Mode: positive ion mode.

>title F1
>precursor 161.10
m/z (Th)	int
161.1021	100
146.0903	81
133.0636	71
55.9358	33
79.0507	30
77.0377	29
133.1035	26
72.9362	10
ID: Reads as inorganic or metal-containing ion. A better scan would help confirm this. Estimated probability 0.78. It comes off at 1149 s.

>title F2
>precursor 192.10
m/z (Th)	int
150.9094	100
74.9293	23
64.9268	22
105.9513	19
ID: Reads as inorganic or metal-containing ion. A better scan would help confirm this. Estimated probability 0.78. It comes off at 1151 s.

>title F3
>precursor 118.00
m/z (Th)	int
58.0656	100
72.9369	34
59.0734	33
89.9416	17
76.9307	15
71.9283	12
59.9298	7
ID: Reads as inorganic or metal-containing ion. Estimated probability 0.80. It comes off at 1149 s.

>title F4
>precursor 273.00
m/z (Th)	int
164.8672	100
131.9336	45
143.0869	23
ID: Reads as inorganic or metal-containing ion. A better scan would help confirm this. Estimated probability 0.78. It comes off at 1150 s.

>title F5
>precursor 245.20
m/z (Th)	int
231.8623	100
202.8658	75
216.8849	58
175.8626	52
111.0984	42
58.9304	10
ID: Reads as inorganic or metal-containing ion. A better scan would help confirm this. Estimated probability 0.78. It comes off at 1152 s.

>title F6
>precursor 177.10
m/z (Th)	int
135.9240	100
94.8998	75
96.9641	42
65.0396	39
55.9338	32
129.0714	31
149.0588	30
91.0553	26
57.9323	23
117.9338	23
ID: Reads as inorganic or metal-containing ion. A better scan would help confirm this. Estimated probability 0.78. It comes off at 1154 s.

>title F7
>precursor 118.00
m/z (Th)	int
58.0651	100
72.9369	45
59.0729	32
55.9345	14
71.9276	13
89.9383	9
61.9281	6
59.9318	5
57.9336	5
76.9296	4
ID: Reads as inorganic or metal-containing ion. Estimated probability 0.80. It comes off at 1154 s.

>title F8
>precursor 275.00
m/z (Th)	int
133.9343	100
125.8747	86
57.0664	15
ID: Reads as inorganic or metal-containing ion. A better scan would help confirm this. Estimated probability 0.78. It comes off at 1152 s.

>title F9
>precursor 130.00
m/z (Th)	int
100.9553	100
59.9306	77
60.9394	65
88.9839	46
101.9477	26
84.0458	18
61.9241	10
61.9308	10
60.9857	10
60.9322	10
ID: Reads as inorganic or metal-containing ion. Estimated probability 0.80. It comes off at 1154 s.

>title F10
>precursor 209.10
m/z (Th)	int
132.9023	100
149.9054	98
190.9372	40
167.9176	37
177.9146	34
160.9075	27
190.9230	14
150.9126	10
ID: Reads as inorganic or metal-containing ion. Estimated probability 0.80. It comes off at 1152 s.

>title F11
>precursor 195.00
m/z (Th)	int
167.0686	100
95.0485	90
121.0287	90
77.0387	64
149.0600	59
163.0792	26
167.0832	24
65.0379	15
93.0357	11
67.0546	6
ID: Formula: undetermined. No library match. It comes off at 1149 s.

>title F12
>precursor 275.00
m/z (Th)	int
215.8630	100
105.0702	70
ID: Reads as inorganic or metal-containing ion. A better scan would help confirm this. Estimated probability 0.78. It comes off at 1150 s.

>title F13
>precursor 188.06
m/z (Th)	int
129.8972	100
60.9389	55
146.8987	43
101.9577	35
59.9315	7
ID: Reads as inorganic or metal-containing ion. Estimated probability 0.80. It comes off at 1153 s.

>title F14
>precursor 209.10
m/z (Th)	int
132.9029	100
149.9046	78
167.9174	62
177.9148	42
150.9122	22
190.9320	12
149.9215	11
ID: Reads as inorganic or metal-containing ion. Estimated probability 0.80. It comes off at 1149 s.

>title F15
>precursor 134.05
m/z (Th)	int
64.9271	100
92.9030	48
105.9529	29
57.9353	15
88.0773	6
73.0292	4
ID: Reads as inorganic or metal-containing ion. Estimated probability 0.80. It comes off at 1153 s.

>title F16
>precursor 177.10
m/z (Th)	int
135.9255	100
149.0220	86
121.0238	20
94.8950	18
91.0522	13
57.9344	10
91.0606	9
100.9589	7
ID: Reads as inorganic or metal-containing ion. A better scan would help confirm this. Estimated probability 0.78. It comes off at 1149 s.

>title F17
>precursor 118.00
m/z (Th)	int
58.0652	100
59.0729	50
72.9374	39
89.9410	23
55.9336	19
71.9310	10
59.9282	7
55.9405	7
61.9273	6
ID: Reads as inorganic or metal-containing ion. Estimated probability 0.80. It comes off at 1151 s.

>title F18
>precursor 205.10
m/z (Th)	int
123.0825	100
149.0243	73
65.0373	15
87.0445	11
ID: Reads as inorganic or metal-containing ion. A better scan would help confirm this. Estimated probability 0.78. It comes off at 1152 s.

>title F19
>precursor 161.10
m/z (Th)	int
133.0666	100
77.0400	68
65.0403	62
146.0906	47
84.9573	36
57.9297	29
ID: Reads as inorganic or metal-containing ion. A better scan would help confirm this. Estimated probability 0.78. It comes off at 1151 s.

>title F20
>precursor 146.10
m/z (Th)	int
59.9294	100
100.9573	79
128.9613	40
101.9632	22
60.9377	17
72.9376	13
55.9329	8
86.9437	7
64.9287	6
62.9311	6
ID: Reads as inorganic or metal-containing ion. Estimated probability 0.80. It comes off at 1148 s.

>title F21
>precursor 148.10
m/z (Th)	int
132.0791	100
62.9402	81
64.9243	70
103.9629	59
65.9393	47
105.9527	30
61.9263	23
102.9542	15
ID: Reads as inorganic or metal-containing ion. A better scan would help confirm this. Estimated probability 0.78. It comes off at 1153 s.

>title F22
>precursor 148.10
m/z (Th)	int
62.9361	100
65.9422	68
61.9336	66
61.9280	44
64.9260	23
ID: Reads as inorganic or metal-containing ion. A better scan would help confirm this. Estimated probability 0.78. It comes off at 1151 s.

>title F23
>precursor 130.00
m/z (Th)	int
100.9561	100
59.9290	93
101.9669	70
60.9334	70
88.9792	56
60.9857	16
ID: Reads as inorganic or metal-containing ion. Estimated probability 0.80. It comes off at 1152 s.

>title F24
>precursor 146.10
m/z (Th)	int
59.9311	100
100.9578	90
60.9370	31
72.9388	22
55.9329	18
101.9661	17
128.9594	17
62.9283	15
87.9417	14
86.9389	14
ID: Reads as inorganic or metal-containing ion. Estimated probability 0.80. It comes off at 1151 s.

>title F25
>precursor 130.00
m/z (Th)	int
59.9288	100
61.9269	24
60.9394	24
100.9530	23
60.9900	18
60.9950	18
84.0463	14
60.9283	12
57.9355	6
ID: Reads as inorganic or metal-containing ion. Estimated probability 0.80. It comes off at 1149 s.

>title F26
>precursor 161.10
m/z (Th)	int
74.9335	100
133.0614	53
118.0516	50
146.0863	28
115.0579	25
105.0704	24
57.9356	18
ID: Reads as inorganic or metal-containing ion. A better scan would help confirm this. Estimated probability 0.78. It comes off at 1154 s.

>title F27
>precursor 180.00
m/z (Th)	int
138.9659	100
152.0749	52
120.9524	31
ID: Reads as inorganic or metal-containing ion. A better scan would help confirm this. Estimated probability 0.78. It comes off at 1149 s.

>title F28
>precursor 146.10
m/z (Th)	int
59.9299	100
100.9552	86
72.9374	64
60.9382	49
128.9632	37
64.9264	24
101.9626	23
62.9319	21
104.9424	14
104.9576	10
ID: Reads as inorganic or metal-containing ion. Estimated probability 0.80. It comes off at 1154 s.

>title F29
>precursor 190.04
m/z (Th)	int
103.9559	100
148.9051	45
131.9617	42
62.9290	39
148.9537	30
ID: Reads as inorganic or metal-containing ion. A better scan would help confirm this. Estimated probability 0.78. It comes off at 1153 s.

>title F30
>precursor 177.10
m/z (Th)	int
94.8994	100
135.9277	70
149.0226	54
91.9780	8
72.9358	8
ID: Reads as inorganic or metal-containing ion. A better scan would help confirm this. Estimated probability 0.78. It comes off at 1151 s.

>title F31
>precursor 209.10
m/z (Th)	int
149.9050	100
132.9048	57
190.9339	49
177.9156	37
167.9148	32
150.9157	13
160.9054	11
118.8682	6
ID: Reads as inorganic or metal-containing ion. Estimated probability 0.80. It comes off at 1155 s.

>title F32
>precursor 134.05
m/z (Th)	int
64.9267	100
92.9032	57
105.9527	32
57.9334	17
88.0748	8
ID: Reads as inorganic or metal-containing ion. Estimated probability 0.80. It comes off at 1151 s.

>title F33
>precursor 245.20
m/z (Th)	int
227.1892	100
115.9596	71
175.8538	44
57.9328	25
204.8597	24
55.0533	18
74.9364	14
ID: Reads as inorganic or metal-containing ion. A better scan would help confirm this. Estimated probability 0.78. It comes off at 1150 s.

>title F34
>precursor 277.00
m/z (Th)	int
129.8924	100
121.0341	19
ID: Reads as inorganic or metal-containing ion. A better scan would help confirm this. Estimated probability 0.78. It comes off at 1152 s.

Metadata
Acquired on: ABI Sciex 5600 TripleTOF
Run type: standard
Run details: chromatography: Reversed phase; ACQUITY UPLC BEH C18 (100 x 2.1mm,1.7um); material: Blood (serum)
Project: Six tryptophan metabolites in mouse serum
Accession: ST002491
